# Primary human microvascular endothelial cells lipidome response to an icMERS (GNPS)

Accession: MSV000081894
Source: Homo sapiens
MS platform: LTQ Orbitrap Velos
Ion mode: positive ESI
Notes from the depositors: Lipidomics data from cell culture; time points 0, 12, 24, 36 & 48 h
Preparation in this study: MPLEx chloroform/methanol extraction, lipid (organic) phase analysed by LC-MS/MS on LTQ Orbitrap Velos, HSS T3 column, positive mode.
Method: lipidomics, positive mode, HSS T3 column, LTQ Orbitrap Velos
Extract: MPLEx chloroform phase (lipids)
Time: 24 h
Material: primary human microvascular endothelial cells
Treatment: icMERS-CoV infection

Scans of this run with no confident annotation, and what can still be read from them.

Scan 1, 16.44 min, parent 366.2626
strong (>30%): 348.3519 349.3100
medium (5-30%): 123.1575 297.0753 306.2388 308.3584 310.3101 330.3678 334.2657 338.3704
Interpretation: Best ion formula, uncertain: C21H36NO4+. This scan alone may not settle the call. Some main peaks are unassigned, so the spectrum may be mixed.

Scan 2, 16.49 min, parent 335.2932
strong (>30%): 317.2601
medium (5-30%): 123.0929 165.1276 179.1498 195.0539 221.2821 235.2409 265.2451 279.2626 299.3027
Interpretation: The ion is C22H39O2+. This scan alone may not settle the call. Some main peaks are unassigned, so the spectrum may be mixed.

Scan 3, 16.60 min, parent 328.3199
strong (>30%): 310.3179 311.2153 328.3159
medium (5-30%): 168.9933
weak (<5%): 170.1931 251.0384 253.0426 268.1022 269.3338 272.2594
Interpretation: Best ion formula, uncertain: C20H42NO2+. Some main peaks are unassigned, so the spectrum may be mixed.

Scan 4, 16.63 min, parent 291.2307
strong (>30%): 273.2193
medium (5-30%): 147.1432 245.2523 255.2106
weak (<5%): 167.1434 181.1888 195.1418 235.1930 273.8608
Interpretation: Likely formula C19H30O2 ([M+H]+, ion C19H31O2+). This scan alone may not settle the call.
Peak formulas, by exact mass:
- 273.2193: C19H29O+
- 255.2106: C19H27+

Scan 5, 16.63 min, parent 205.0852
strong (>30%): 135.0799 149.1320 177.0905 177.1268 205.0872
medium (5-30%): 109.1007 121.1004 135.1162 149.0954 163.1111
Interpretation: Best ion formula, uncertain: C12H13O3+.
Peak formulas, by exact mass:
- 205.0872: precursor
- 177.0905: C11H13O2+
- 149.0954: C10H13O+
- 135.0799: C9H11O+
- 121.1004: C9H13+

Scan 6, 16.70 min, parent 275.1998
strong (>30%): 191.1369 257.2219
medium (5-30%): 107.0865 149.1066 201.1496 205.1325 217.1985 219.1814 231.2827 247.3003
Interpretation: The ion is C18H27O2+. This scan alone may not settle the call. Some main peaks are unassigned, so the spectrum may be mixed.

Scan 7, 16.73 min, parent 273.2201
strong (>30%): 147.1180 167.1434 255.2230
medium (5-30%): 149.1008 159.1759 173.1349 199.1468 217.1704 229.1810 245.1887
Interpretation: The ion is C19H29O+. This scan alone may not settle the call.

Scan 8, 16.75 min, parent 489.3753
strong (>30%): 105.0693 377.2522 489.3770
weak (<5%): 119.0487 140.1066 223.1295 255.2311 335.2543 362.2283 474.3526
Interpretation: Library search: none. Formula: undetermined. Low-mass fragments fit 140.1066 C8H14NO+, 105.0693 C8H9+.

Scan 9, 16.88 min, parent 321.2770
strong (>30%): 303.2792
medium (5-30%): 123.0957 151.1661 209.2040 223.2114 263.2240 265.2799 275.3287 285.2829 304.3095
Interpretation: The ion is C21H37O2+. This scan alone may not settle the call. Some main peaks are unassigned, so the spectrum may be mixed.

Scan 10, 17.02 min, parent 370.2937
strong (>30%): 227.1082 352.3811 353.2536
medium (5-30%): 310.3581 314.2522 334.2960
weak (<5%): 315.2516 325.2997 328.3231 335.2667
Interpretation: Best ion formula, uncertain: C21H40NO4+. Some main peaks are unassigned, so the spectrum may be mixed.

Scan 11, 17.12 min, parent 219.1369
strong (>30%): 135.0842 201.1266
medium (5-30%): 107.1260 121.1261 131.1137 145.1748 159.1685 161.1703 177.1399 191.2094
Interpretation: Best ion formula, uncertain: C14H19O2+.

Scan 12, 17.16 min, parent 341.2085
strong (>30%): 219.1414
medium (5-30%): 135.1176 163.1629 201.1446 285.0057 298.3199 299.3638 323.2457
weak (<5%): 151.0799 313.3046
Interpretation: The ion is C22H29O3+. This scan alone may not settle the call. Some main peaks are unassigned, so the spectrum may be mixed.

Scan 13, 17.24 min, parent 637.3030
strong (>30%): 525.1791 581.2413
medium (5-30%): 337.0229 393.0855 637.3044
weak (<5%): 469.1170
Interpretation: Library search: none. Ranked ion formulas (unconfirmed): C29H49O15+ (score 0.86, explains 92%). Under C29H49O15+: assigned ions: 581.2413 C25H41O15+, 525.1791 C21H33O15+, 469.1170 C17H25O15+, 393.0855 C11H21O15+, 337.0229 C7H13O15+. Losses from the precursor: C4H8 to 581.2413.

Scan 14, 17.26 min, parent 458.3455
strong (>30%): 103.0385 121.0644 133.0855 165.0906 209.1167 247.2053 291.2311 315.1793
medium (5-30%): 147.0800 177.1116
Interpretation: Tentatively CCCCCCC(C)(C)c1ccc(OCCOCCOCCOCCOCCO)cc1 or a related isomer (C25H44O6, [M+NH4]+). Class: Benzene and substituted derivatives.
Ranked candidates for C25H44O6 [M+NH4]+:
- CCCCCCC(C)(C)c1ccc(OCCOCCOCCOCCOCCO)cc1 (0.39)
- CCCCCCCCCc1ccc(OCCOCCOCCOCCOCCO)cc1 (0.16)
- something else (0.45)
Peak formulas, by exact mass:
- 315.1793: C16H27O6+
- 247.2053: C17H27O+
- 209.1167: C12H17O3+
- 165.0906: C10H13O2+
- 147.0800: C10H11O+
- 121.0644: C8H9O+
- 103.0385: C4H7O3+

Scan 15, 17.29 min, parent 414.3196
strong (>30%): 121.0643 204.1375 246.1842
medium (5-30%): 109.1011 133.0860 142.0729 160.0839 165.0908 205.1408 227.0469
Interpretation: The ion is C23H44NO5+. This scan alone may not settle the call.
Peak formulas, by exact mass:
- 204.1375: C13H18NO+
- 165.0908: C10H13O2+
- 121.0643: C8H9O+
- 109.1011: C8H13+
